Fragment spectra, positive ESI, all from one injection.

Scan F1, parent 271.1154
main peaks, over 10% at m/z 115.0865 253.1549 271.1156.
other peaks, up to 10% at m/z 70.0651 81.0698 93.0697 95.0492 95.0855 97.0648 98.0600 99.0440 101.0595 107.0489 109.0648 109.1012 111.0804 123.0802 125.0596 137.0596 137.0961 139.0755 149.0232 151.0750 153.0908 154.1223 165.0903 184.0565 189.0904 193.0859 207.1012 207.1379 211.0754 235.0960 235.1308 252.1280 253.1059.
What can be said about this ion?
Mass differences fit H2O to 253.1059. Small ions: 123.0802 C8H11O+, 115.0865 C5H11N2O+, 111.0804 C7H11O+, 109.1012 C8H13+, 109.0648 C7H9O+, 107.0489 C7H7O+, 101.0595 C5H9O2+, 99.0440 C5H7O2+, 98.0600 C5H8NO+, 97.0648 C6H9O+, 95.0855 C7H11+, 95.0492 C6H7O+, 93.0697 C7H9+, 81.0698 C6H9+, 70.0651 C4H8N+. Commonly read as 70.0651 (proline immonium), though other structures fit. No confident formula. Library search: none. tR 164 s.

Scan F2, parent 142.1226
main peaks, over 10% at m/z 55.0545 [C4H7+ loss of C4H9NO] 69.0335 [C4H5O+ loss of C4H11N] 71.0492 [C4H7O+ loss of C4H9N] 81.0698 [C6H9+ loss of C2H7NO] 83.0491 [C5H7O+ loss of C3H9N] 83.0854 [C6H11+ loss of C2H5NO] 85.0647 [C5H9O+ loss of C3H7N] 97.0076 97.0283 97.0647 [C6H9O+ loss of C2H7N] 97.1011 [C7H13+ loss of CH3NO] 107.0854 [C8H11+ loss of H2O + NH3] 120.0235 125.0232 125.0960 [C8H13O+ loss of NH3] 142.1225 [precursor].
other peaks, up to 10% at m/z 55.0182 [C3H3O+ loss of C5H13N] 57.0702 [C4H9+ loss of C4H7NO] 67.0543 [C5H7+ loss of C3H9NO] 69.0699 [C5H9+ loss of C3H7NO] 73.0647 [C4H9O+ loss of C4H7N] 79.0543 [C6H7+ loss of C2H9NO] 86.0601 [C4H8NO+ loss of C4H8] 87.0440 95.0854 [C7H11+ loss of CH5NO] 96.0442 96.0887 98.0680 100.0760 [C5H10NO+ loss of C3H6] 100.1120 [C6H14N+ loss of C2H2O] 102.0128 113.9634 118.9623 123.0801 125.0597 131.9741.
Annotation?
Ion formula C8H16NO+; adduct and structure open. May be an in-source fragment. tR 165 s.

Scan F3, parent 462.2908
main peaks, over 10% at m/z 87.0440 [C4H7O2+] 89.0596 [C4H9O2+] 101.0597 [C5H9O2+] 133.0858 [C6H13O3+] 145.0858 [C7H13O3+] 177.1120 [C8H17O4+] 445.2642 [C19H41O11+ loss of NH3].
other peaks, up to 10% at m/z 57.0338 [C3H5O+] 59.0493 90.0629 99.0439 103.0388 107.0701 131.0698 134.0891 151.0961 163.0963 189.1121 [C9H17O4+] 195.1225 [C8H19O5+] 207.1227 239.1488 [C10H23O6+] 251.1489 295.1749 446.2682.
Best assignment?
Tentatively OCCOCCOCCOCCOCCOCCOCCOCCOCCOCO or a related isomer (C19H40O11, [M+NH4]+). tR 165 s.
Possible structures for C19H40O11 [M+NH4]+ (probability): OCCOCCOCCOCCOCCOCCOCCOCCOCC(O)CO (in silico) (0.08); OCCOCCOCCOCCOCCOCCOCCOCCOCCOCO (0.03); something else (0.89)

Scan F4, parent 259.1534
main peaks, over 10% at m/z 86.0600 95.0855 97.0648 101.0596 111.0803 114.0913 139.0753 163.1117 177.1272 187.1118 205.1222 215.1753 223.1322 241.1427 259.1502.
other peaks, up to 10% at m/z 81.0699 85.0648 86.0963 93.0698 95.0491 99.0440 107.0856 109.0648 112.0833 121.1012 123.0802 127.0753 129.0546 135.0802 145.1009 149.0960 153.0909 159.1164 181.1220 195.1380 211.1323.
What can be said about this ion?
Mass differences fit H2O to 241.1427, 2 H2O to 223.1322, 3 H2O to 205.1222, CH2O2 + H2O to 195.1380. Small ions: 153.0909 C9H13O2+, 139.0753 C8H11O2+, 129.0546 C6H9O3+, 127.0753 C7H11O2+, 123.0802 C8H11O+, 121.1012 C9H13+, 114.0913 C6H12NO+, 111.0803 C7H11O+, 109.0648 C7H9O+, 107.0856 C8H11+, 101.0596 C5H9O2+, 99.0440 C5H7O2+, 97.0648 C6H9O+, 95.0855 C7H11+, 95.0491 C6H7O+, 93.0698 C7H9+, 86.0963 C5H12N+, 86.0600 C4H8NO+, 85.0648 C5H9O+, 81.0699 C6H9+. Commonly read as 86.0963 (leucine or isoleucine immonium), though other structures fit. No confident formula. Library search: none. tR 166 s.

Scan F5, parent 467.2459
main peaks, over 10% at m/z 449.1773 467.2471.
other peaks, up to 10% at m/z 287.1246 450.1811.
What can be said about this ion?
Ion formula C19H40NaO11+; adduct and structure open. This ion alone may not settle the call. tR 166 s.

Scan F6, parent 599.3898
main peaks, over 10% at m/z 84.0807 [C5H10N+] 123.1167 [C9H15+] 159.0649 [C7H11O4+] 184.1695 [C11H22NO+] 202.1072 [C9H16NO4+] 216.1228 [C10H18NO4+] 249.1118 [C14H17O4+] 298.2009 [C16H28NO4+] 499.3011 [C25H43N2O8+] 599.3889 [precursor].
other peaks, up to 10% at m/z 81.0699 [C6H9+] 85.0647 102.0913 [C5H12NO+] 110.0963 115.0388 [C5H7O3+] 128.1068 145.0495 162.0757 [C6H12NO4+] 166.1588 [C11H20N+] 185.1731 217.1265 227.1386 [C11H19N2O3+] 242.1383 [C12H20NO4+] 245.1493 [C11H21N2O4+] 285.1804 [C14H25N2O4+] 299.2053 302.1959 [C15H28NO5+] 324.2165 385.2692 [C20H37N2O5+] 437.2350 459.2695.
Annotation?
Ion formula probably C31H55N2O9+. tR 167 s.

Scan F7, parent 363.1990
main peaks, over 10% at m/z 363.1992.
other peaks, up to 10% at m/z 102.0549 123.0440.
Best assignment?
Ion formula C15H32NaO8+; adduct and structure open. This ion alone may not settle the call. tR 167 s.

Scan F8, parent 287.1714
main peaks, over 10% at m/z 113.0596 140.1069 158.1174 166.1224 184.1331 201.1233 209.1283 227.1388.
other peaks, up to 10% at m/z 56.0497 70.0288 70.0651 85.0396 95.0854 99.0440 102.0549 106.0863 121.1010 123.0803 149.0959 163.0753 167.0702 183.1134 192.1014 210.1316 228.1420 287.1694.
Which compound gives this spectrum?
Small ions: 166.1224 C10H16NO+, 158.1174 C8H16NO2+, 149.0959 C10H13O+, 140.1069 C8H14NO+, 113.0596 C6H9O2+, 70.0288 C3H4NO+. Tentative formulas, best first: C12H23N4O4+ (score 0.32, explains 97%). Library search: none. tR 167 s.

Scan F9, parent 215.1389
main peaks, over 10% at m/z 109.1011 [C8H13+] 114.0912 [C6H12NO+] 137.0959 [C9H13O+ loss of CH6N2O2] 154.1224 [C9H16NO+ loss of CH3NO2] 172.1329 [C9H18NO2+ loss of HNCO].
other peaks, up to 10% at m/z 56.0497 [C3H6N+] 67.0543 [C5H7+] 69.0699 [C5H9+] 95.0854 [C7H11+] 111.1167 119.0854 131.1178 136.1120 155.1259 173.1362 197.1286 [C10H17N2O2+ loss of H2O].
Identity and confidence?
[M+H]+ of C10H18N2O3, probably Dethiobiotin, CC1NC(=O)NC1CCCCCC(=O)O. tR 169 s.
Possible structures for C10H18N2O3 [M+H]+ (probability): Dethiobiotin, CC1NC(=O)NC1CCCCCC(=O)O (0.78); something else (0.22)

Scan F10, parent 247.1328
main peaks, over 10% at m/z 56.0498 67.0543 [C5H7+] 69.0699 [C5H9+] 72.0444 93.0699 [C7H9+] 95.0491 [C6H7O+] 95.0854 [C7H11+] 105.0699 [C8H9+] 109.1011 [C8H13+] 111.0439 [C6H7O2+] 119.0854 [C9H11+] 123.0803 [C8H11O+] 124.0869 131.0854 [C10H11+] 135.0803 [C9H11O+] 137.0960 [C9H13O+] 143.0855 [C11H11+] 145.1010 [C11H13+] 154.1225 155.1259 159.0803 [C11H11O+ loss of C4H8O2] 159.1165 [C12H15+ loss of C3H4O3] 161.0960 [C11H13O+ loss of C4H6O2] 171.1166 [C13H15+ loss of C2H4O3] 173.0955 [C12H13O+ loss of C3H6O2] 173.1321 [C13H17+ loss of C2H2O3] 183.1165 [C14H15+ loss of CH2O2 + H2O] 187.1115 [C13H15O+ loss of C2H4O2] 189.0909 [C12H13O2+ loss of C3H6O] 199.1116 [C14H15O+ loss of CH4O2] 201.1272 [C14H17O+ loss of CH2O2] 211.1126 217.1222 [C14H17O2+ loss of CH2O] 228.1591 229.1218 [C15H17O2+ loss of H2O] 247.1322 [precursor].
What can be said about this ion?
Ion formula C15H19O3+; adduct and structure open. tR 169 s.

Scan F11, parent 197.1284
main peaks, over 10% at m/z 67.0543 [C5H7+] 109.1011 [C8H13+ loss of C2H4N2O2] 137.0960 [C9H13O+ loss of CH4N2O] 154.1225 [C9H16NO+ loss of HNCO] 197.1288 [precursor].
other peaks, up to 10% at m/z 56.0497 [C3H6N+] 69.0699 81.0699 91.0541 93.0698 95.0854 109.0648 119.0854 [C9H11+ loss of CH6N2O2] 125.0597 136.1121 137.0600 [C8H9O2+ loss of C2H8N2] 138.0994 151.0389 155.1259 165.0546 179.0703 179.1061 180.1015 [C10H14NO2+ loss of NH3].
Which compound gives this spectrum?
Likely formula C10H16N2O2 ([M+H]+, ion C10H17N2O2+). tR 170 s.

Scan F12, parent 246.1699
main peaks, over 10% at m/z 56.0497 [C3H6N+] 95.0854 [C7H11+] 97.1011 [C7H13+] 109.1011 [C8H13+] 125.0960 [C8H13O+] 137.0960 [C9H13O+] 140.1069 [C8H14NO+] 154.1225 [C9H16NO+ loss of C3H8O3] 158.1174 [C8H16NO2+ loss of C4H8O2] 166.1224 [C10H16NO+ loss of C2H8O3] 169.0859 [C9H13O3+ loss of C3H11NO] 182.1174 [C10H16NO2+ loss of C2H8O2] 184.1330 [C10H18NO2+ loss of C2H6O2] 189.0913 189.1122 [C9H17O4+ loss of C3H7N] 200.1280 [C10H18NO3+ loss of C2H6O] 209.1283 210.1315 227.1389 228.1231 228.1421 228.1600 [C12H22NO3+ loss of H2O] 229.1058 246.1707 [precursor].
other peaks, up to 10% at m/z 67.0542 [C5H7+] 69.0699 [C5H9+] 70.0288 [C3H4NO+] 76.0393 [C2H6NO2+] 107.0854 [C8H11+] 119.0855 [C9H11+] 123.0802 [C8H11O+] 165.0907 [C10H13O2+ loss of C2H11NO2] 172.1332 [C9H18NO2+ loss of C3H6O2] 183.1015 [C10H15O3+ loss of C2H9NO] 211.0953 229.1413.
Annotation?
Ion formula C12H24NO4+; adduct and structure open. tR 171 s.

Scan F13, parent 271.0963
main peaks, over 10% at m/z 91.0541 [C7H7+] 97.0647 [C6H9O+] 101.0596 [C5H9O2+] 107.0490 [C7H7O+] 111.0440 [C6H7O2+] 119.0490 [C8H7O+] 125.0596 [C7H9O2+] 129.0544 [C6H9O3+] 137.0597 [C8H9O2+] 143.0701 153.0697 [C12H9+] 154.1226 155.0853 [C12H11+] 165.0697 [C13H9+] 181.0644 [C13H9O+ loss of C3H6O3] 183.0802 [C13H11O+ loss of C3H4O3] 184.0568 193.0637 [C14H9O+ loss of C2H6O3] 211.0752 [C14H11O2+ loss of C2H4O2] 212.0811 221.0598 [C15H9O2+ loss of CH6O2] 229.0156 239.0699 [C15H11O3+ loss of CH4O] 242.0939 [C15H14O3+•] 243.1010 [C15H15O3+ loss of CO] 247.0260 248.0288 250.0777.
other peaks, up to 10% at m/z 69.0326 [C4H5O+] 83.0481 [C5H7O+] 95.0490 [C6H7O+] 99.0438 [C5H7O2+] 121.0648 [C8H9O+] 193.1223 207.0437 228.0773.
Which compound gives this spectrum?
Likely formula C16H14O4 ([M+H]+, ion C16H15O4+). Class: Stilbenes. tR 172 s.
Possible structures for C16H14O4 [M+H]+ (probability): COc1cc(C=Cc2ccc(O)c(C=O)c2)ccc1O (0.12); COc1cc(C=Cc2ccc(O)cc2)cc(C=O)c1O (in silico) (0.05); something else (0.83)

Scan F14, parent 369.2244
main peaks, over 10% at m/z 351.2143 [C18H32NaO5+ loss of H2O] 369.2260 [precursor].
other peaks, up to 10% at m/z 70.0652 87.0441 [C4H7O2+] 93.0700 [C7H9+] 95.0490 [C6H7O+] 97.0648 [C6H9O+] 99.0441 [C5H7O2+] 103.0391 [C4H7O3+] 109.0649 [C7H9O+] 111.0439 [C6H7O2+] 123.0440 [C7H7O2+] 123.0803 [C8H11O+] 149.0965 [C10H13O+] 151.0758 [C9H11O2+] 167.0690 168.0628 177.0543 351.1437 351.1776 352.2162.
Annotation?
Likely formula C18H34O6 ([M+Na]+, ion C18H34NaO6+). tR 173 s.

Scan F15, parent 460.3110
main peaks, over 10% at m/z 89.0596 [C4H9O2+] 133.0858 [C6H13O3+] 177.1120 [C8H17O4+] 287.0798 305.0905 415.2534 [C18H39O10+ loss of C2H7N] 460.3113 [precursor].
other peaks, up to 10% at m/z 87.0440 [C4H7O2+] 90.0629 131.0702 134.0892 221.1381 [C10H21O5+] 231.0537 239.1495 249.0643 283.1749 327.2017 371.2271 [C16H35O9+ loss of C4H11NO] 416.2569.
Identity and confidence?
[M+NH4]+ of C20H42O10; best candidate, uncertain: PEG-10EO, CCOCCOCCOCCOCCOCCOCCOCCOCCOCCO. tR 173 s.
Possible structures for C20H42O10 [M+NH4]+ (probability): PEG-10EO, CCOCCOCCOCCOCCOCCOCCOCCOCCOCCO (0.54); something else (0.46)

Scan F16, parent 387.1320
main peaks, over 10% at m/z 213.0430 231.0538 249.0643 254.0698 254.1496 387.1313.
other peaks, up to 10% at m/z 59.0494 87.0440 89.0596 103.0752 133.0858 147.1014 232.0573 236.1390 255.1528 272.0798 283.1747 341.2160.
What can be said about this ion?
Small ions: 133.0858 C6H13O3+, 103.0752 C5H11O2+, 89.0596 C4H9O2+. No confident formula. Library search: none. tR 173 s.

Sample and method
Instrument: Q Exactive
Sample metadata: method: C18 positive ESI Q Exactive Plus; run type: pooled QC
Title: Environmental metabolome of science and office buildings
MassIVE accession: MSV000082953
